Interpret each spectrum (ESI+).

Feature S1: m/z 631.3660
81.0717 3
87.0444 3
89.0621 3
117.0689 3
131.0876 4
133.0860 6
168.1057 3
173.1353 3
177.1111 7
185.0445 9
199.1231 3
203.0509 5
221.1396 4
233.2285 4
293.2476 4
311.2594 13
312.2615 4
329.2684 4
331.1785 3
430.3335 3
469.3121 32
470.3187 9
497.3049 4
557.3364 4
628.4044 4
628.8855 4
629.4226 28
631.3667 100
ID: Tentative composition C30H56NaO12+. A better scan would help confirm this. RT = 6.5 min

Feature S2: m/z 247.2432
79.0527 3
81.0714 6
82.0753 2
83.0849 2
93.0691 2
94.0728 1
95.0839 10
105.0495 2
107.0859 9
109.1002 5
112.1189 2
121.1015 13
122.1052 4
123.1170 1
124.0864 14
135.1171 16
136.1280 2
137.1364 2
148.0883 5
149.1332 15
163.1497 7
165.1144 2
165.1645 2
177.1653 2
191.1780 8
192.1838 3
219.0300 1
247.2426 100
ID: Ion formula C18H31+; adduct and structure open. A better scan would help confirm this. RT = 6.5 min

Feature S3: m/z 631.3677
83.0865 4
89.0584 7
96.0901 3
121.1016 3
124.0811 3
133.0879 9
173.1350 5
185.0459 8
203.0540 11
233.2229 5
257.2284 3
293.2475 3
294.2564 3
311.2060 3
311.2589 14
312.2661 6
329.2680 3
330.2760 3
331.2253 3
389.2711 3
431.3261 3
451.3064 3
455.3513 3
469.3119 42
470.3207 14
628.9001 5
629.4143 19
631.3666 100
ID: Likely formula C30H56O12 ([M+Na]+, ion C30H56NaO12+). RT = 6.5 min

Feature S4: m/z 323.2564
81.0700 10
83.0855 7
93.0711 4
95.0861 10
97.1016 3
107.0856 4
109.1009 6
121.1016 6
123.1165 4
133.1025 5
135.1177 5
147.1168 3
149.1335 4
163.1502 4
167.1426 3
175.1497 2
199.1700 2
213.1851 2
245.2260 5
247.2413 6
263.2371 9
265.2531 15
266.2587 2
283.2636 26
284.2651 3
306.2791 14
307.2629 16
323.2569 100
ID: Tentative composition C18H36NaO3+. Estimated probability 0.85. RT = 6.5 min.
Peaks:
  81.0700 C6H9+
  83.0855 C6H11+
  93.0711 C7H9+
  95.0861 C7H11+
  97.1016 C7H13+
  107.0856 C8H11+
  109.1009 C8H13+
  121.1016 C9H13+
  123.1165 C9H15+
  135.1177 C10H15+
  147.1168 C11H15+
  149.1335 C11H17+
  167.1426 C11H19O+
  199.1700 C12H23O2+
  213.1851 C13H25O2+
  245.2260 C18H29+
  263.2371 C18H31O+
  265.2531 C18H33O+
  283.2636 C18H35O2+
  323.2569 precursor

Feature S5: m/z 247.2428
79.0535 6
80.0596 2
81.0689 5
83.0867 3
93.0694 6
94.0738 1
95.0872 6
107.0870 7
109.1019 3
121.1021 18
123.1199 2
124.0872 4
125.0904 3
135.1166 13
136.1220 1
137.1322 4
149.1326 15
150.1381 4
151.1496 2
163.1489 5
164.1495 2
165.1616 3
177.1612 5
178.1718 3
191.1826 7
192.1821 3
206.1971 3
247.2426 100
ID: Tentative composition C18H31+. A better scan would help confirm this. Estimated probability 0.87. RT = 6.5 min.
Peaks:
  79.0535 C6H7+
  83.0867 C6H11+
  93.0694 C7H9+
  109.1019 C8H13+
  121.1021 C9H13+
  135.1166 C10H15+
  137.1322 C10H17+
  149.1326 C11H17+
  163.1489 C12H19+
  247.2426 precursor

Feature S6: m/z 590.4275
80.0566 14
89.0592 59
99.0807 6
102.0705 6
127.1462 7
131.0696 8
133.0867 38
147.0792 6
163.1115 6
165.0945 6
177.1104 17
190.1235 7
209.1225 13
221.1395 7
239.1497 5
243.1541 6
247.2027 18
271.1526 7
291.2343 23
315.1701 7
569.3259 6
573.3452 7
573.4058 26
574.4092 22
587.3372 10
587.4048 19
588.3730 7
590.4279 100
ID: Likely CCCCCCCCCc1ccc(OCCOCCOCCOCCOCCOCCOCCOCCO)cc1 (C31H56O9, [M+NH4]+). RT = 6.4 min

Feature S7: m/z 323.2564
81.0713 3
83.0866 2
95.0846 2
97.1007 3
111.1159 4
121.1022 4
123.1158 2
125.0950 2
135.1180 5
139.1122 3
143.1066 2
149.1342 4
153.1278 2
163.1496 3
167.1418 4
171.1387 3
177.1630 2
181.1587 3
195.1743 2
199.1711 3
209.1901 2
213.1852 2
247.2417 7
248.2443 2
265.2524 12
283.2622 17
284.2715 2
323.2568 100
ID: Tentative composition C18H36NaO3+. Estimated probability 0.85. RT = 6.4 min.
Peaks:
  83.0866 C6H11+
  97.1007 C7H13+
  121.1022 C9H13+
  125.0950 C6H14NaO+
  135.1180 C10H15+
  139.1122 C9H15O+
  143.1066 C8H15O2+
  153.1278 C10H17O+
  167.1418 C9H20NaO+
  171.1387 C10H19O2+
  181.1587 C12H21O+
  195.1743 C13H23O+
  209.1901 C14H25O+
  213.1852 C13H25O2+
  247.2417 C18H31+
  265.2524 C18H33O+
  323.2568 precursor

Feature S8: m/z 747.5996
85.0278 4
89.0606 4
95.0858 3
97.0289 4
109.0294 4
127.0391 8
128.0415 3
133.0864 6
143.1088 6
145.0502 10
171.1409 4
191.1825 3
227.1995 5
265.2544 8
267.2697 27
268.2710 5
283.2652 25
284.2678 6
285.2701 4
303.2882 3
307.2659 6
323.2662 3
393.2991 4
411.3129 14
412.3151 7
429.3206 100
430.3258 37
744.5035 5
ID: By mass alone: 127.0391 C6H7O3+. No confident formula. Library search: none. RT = 6.5 min

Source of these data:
Organism: Homo sapiens
Mass spectrometer: maXis impact HD
Study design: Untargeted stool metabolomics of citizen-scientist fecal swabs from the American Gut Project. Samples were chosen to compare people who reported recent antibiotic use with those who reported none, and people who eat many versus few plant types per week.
This injection: extract: 90% ethanol-water; method: reverse-phase C18 LC-MS, maXis Impact HD qTOF; material: stool (fecal swab)
Data set: American Gut Phase 1 - Metabolomics
Keywords: human, stool, fecal, metabolome
